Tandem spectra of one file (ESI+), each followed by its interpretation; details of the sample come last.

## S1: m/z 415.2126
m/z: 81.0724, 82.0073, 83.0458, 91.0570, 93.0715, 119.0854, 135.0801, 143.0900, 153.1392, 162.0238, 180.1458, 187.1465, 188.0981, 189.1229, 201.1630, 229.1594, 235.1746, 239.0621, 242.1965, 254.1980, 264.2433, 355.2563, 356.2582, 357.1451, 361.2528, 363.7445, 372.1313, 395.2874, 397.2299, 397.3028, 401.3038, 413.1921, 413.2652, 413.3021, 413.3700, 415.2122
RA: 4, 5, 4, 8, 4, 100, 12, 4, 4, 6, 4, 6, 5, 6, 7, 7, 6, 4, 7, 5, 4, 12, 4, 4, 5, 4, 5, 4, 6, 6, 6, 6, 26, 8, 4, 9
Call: Ion C24H31O6+, likely [M+H]+ of C24H30O6; structure open. A better scan would help confirm this. Confidence 0.72. tR 386 s.

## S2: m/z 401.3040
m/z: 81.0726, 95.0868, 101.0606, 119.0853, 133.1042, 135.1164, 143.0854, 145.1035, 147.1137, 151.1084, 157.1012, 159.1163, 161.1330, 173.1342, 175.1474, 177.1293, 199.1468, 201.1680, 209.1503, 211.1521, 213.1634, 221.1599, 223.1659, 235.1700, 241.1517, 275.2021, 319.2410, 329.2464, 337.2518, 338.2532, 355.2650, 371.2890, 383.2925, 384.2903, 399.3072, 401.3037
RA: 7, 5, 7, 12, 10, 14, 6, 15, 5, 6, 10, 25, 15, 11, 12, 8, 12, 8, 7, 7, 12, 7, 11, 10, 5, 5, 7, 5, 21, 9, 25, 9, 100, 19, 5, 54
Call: Assigned ions: 383.2925 C26H39O2+, 159.1163 C12H15+. Tentatively CCOC(=O)CCC(C)C1CCC2C3C(O)C(O)C4CC(O)CCC4(C)C3CCC12C or a related isomer (C26H44O5, [M+H-2H2O]+). Class: Steroids and steroid derivatives. Confidence 0.51. tR 387 s.
Structure candidates for C26H44O5 [M+H-2H2O]+, most likely first: CCOC(=O)CCC(C)C1CCC2C3C(O)C(O)C4CC(O)CCC4(C)C3CCC12C: 0.40; not listed: 0.60

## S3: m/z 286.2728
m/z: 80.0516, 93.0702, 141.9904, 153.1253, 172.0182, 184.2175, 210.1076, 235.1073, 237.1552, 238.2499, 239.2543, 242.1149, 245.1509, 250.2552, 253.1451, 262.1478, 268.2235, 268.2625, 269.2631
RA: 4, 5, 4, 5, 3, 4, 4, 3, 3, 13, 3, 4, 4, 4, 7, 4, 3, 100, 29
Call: Ion C17H36NO2+, likely [M+H]+ of C17H35NO2; structure open. A better scan would help confirm this. Confidence 0.83. tR 387 s.

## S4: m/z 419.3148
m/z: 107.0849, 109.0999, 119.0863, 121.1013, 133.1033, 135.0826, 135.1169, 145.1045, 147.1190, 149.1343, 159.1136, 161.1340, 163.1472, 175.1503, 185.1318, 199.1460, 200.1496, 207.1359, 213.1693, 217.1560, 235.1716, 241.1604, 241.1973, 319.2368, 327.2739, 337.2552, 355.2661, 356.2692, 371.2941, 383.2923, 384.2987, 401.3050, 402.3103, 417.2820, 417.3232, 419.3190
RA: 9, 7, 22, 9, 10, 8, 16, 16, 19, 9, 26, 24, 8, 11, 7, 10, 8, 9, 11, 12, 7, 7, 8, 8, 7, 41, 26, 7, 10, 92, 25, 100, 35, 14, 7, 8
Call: Assigned ions: 401.3050 C26H41O3+, 383.2923 C26H39O2+, 119.0863 C9H11+. Ion C26H43O4+, likely [M+H]+ of C26H42O4; structure open. Class: Steroids and steroid derivatives. Confidence 0.88. tR 387 s.

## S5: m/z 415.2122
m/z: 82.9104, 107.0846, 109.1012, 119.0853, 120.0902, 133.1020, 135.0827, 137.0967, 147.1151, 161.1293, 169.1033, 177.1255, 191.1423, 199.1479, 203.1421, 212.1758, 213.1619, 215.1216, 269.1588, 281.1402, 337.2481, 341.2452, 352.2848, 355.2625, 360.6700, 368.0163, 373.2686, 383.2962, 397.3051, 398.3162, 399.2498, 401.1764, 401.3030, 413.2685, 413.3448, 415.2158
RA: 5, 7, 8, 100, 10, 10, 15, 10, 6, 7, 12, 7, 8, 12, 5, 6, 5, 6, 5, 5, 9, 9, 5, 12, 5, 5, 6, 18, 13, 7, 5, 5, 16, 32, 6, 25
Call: The ion is C24H31O6+. A better scan would help confirm this. tR 387 s.

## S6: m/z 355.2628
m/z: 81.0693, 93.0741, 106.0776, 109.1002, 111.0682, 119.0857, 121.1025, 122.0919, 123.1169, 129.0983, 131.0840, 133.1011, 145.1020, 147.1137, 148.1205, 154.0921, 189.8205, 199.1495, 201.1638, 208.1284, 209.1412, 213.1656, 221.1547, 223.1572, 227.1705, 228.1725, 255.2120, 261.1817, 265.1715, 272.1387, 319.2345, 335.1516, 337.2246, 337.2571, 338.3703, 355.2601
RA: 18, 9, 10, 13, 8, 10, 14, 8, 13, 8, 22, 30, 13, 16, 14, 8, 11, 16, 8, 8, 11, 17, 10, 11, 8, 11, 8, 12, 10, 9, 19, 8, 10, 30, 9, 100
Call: Main product ions: 133.1011 C10H13+, 131.0840 C10H11+, 123.1169 C9H15+, 119.0857 C9H11+, 109.1002 C8H13+, 81.0693 C6H9+. Ion formula probably C24H35O2+. tR 388 s.

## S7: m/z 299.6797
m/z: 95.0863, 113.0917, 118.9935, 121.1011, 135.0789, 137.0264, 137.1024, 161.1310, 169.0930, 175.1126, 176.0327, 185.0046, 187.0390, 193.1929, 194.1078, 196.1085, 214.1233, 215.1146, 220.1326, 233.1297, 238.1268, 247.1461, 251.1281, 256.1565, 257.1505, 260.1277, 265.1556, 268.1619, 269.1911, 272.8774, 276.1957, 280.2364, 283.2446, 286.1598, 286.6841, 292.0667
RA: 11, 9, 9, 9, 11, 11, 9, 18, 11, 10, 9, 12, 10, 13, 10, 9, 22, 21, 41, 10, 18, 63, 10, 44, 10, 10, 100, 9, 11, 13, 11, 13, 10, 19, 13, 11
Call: By mass alone: 95.0863 C7H11+. tR 388 s.

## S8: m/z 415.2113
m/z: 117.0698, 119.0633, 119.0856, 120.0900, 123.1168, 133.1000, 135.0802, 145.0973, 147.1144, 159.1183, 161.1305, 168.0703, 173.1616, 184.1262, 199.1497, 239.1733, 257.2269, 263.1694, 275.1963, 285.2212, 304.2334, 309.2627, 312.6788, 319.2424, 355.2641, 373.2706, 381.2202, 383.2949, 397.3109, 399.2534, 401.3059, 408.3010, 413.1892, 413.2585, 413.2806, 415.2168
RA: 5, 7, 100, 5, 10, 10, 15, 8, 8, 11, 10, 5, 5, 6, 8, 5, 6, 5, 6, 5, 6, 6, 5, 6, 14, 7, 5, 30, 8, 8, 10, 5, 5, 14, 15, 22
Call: Peaks explained: 285.2212 C20H29O+, 135.0802 C9H11O+, 133.1000 C10H13+, 123.1168 C9H15+, 119.0856 C9H11+, 117.0698 C9H9+. Ion C24H31O6+, likely [M+H]+ of C24H30O6; structure open. Confidence 0.71. tR 388 s.

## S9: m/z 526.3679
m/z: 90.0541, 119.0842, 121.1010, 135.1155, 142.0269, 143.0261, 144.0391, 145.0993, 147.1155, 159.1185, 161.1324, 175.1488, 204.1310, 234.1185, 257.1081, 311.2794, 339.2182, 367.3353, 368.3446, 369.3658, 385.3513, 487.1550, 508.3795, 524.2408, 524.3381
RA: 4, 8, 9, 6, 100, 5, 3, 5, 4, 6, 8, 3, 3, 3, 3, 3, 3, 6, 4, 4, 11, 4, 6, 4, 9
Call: Ion formula probably C29H53NO5P+. A better scan would help confirm this. Confidence 0.60. tR 388 s.
Structure candidates for C29H49O5P [M+NH4]+, most likely first: COP(=O)(O)C(=O)OC1CCC2(C)C(=CCC3C2CCC2(C)C(C(C)CCCC(C)C)CCC32)C1: 0.11; not listed: 0.89

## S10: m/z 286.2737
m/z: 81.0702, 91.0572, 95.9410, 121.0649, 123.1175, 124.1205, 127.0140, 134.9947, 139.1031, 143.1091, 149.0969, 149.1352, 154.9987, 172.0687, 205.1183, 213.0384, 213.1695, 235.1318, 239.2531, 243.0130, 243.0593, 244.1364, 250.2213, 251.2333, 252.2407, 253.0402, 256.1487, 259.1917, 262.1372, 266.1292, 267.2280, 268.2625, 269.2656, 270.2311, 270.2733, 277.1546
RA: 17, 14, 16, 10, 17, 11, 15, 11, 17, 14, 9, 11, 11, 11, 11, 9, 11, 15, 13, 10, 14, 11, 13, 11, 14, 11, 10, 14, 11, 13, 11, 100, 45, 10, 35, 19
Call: Fragments: 268.2625 C17H34NO+, 123.1175 C9H15+, 81.0702 C6H9+. The ion is C17H36NO2+. Some main peaks are unassigned, so the spectrum may be mixed. tR 392 s.

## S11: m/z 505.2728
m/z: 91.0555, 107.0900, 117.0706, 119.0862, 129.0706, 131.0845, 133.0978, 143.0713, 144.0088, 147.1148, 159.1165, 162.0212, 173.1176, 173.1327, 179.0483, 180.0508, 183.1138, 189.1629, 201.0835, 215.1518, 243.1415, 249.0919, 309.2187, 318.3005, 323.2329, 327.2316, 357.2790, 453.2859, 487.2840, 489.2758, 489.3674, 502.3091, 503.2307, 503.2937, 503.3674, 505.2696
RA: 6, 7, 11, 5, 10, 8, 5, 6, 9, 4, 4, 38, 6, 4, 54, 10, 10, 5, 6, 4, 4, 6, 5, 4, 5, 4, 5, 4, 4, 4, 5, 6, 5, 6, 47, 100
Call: By mass alone: 173.1327 C13H17+, 159.1165 C12H15+, 129.0706 C10H9+, 119.0862 C9H11+, 117.0706 C9H9+. tR 394 s.

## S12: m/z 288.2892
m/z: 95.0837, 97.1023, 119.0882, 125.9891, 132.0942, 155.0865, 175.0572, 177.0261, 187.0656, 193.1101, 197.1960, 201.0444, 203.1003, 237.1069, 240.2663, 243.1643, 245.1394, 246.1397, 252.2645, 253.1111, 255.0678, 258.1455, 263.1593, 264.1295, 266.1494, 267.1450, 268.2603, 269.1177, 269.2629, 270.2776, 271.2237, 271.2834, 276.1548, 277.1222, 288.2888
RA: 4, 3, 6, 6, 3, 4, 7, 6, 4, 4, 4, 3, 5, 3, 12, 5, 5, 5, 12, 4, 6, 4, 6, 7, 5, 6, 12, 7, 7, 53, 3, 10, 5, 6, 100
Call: Peaks explained: 270.2776 C17H36NO+, 240.2663 C16H34N+. The ion is C17H38NO2+. tR 396 s.

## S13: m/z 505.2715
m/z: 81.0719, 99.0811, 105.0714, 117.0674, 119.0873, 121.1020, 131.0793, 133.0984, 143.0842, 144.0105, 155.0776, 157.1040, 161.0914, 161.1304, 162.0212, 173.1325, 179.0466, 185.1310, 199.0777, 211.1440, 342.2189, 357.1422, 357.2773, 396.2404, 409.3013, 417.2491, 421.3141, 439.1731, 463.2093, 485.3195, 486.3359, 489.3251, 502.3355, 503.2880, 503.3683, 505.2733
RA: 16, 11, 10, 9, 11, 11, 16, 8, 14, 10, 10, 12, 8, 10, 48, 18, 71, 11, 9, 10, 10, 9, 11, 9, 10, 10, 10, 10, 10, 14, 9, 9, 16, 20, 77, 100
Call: By mass alone: 173.1325 C13H17+, 121.1020 C9H13+, 99.0811 C6H11O+. tR 396 s.

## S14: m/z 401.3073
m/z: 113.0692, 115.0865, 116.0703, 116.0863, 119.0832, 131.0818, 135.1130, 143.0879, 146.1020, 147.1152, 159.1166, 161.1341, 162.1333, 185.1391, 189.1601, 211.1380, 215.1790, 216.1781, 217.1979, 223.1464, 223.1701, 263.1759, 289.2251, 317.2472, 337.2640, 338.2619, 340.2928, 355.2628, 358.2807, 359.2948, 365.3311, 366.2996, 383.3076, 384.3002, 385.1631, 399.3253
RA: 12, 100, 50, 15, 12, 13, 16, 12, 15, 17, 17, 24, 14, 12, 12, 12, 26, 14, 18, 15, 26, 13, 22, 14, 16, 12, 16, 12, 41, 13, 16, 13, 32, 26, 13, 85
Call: Losses from the precursor: HCl to 365.3311. By mass alone: 159.1166 C12H15+, 116.0703 C5H10NO2+, 115.0865 C5H11N2O+. tR 397 s.

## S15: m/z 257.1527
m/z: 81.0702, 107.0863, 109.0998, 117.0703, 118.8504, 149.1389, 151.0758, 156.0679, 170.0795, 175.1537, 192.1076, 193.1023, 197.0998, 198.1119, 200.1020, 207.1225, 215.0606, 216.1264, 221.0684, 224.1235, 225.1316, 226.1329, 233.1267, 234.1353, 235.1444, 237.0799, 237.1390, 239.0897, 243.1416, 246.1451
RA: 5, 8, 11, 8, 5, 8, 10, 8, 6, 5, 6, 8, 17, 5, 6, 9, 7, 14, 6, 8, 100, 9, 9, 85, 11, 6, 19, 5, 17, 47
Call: By mass alone: 117.0703 C9H9+, 107.0863 C8H11+, 81.0702 C6H9+. tR 402 s.

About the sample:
Sample origin: Mus musculus
Mass spectrometer: maXis
Preparation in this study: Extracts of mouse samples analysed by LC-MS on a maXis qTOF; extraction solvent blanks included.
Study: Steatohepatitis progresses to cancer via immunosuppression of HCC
